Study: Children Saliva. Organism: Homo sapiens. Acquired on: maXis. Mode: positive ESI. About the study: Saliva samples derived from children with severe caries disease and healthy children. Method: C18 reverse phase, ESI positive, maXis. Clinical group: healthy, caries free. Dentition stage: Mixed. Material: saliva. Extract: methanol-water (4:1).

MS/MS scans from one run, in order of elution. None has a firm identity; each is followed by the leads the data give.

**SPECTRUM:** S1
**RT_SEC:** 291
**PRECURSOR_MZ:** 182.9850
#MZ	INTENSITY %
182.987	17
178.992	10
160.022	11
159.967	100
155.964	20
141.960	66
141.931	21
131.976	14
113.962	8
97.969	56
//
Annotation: Likely inorganic or metal-containing ion. Estimated probability 0.80.

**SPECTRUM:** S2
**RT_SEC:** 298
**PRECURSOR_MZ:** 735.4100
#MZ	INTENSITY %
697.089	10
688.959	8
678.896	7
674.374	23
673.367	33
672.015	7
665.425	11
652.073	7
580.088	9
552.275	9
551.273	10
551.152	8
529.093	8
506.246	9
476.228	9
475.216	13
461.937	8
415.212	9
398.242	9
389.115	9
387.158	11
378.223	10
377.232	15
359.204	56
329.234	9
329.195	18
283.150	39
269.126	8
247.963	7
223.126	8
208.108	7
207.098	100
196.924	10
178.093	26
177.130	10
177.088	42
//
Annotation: No confident match or formula.

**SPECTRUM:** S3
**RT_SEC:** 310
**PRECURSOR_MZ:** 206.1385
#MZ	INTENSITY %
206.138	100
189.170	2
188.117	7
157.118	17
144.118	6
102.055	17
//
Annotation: C9H20NO4+; most likely C9H19NO4 as [M+H]+. No structure assigned.

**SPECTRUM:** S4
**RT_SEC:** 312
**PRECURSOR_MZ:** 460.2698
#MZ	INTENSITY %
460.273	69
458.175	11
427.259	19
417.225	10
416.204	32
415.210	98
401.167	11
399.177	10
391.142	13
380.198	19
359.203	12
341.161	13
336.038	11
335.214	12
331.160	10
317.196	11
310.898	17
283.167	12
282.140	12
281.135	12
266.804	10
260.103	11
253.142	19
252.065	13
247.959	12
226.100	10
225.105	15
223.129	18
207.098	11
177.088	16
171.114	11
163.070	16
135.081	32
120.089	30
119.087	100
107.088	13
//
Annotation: Tentative composition C27H34N5O2+. A better scan would help confirm this.

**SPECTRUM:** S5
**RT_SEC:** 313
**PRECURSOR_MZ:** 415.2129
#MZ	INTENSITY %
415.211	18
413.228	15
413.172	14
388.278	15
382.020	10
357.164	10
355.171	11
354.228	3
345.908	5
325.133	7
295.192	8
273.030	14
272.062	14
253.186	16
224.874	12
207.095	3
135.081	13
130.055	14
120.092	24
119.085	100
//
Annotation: Tentative composition C24H31O6+.

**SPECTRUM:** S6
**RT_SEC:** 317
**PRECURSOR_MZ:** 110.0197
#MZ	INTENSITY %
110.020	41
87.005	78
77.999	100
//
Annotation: Reads as magnesium adduct ion (MgC2H7O2Na+). A better scan would help confirm this. Estimated probability 0.74.

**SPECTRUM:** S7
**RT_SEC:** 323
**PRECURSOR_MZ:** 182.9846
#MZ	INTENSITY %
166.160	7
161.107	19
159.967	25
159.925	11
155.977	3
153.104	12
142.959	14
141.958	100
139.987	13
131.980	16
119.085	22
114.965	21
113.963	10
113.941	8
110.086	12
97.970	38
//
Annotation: Likely inorganic or metal-containing ion. A better scan would help confirm this. Estimated probability 0.78.

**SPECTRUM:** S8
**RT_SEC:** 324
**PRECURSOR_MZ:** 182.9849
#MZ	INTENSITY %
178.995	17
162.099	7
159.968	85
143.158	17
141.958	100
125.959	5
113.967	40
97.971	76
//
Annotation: Likely inorganic or metal-containing ion. Estimated probability 0.80.
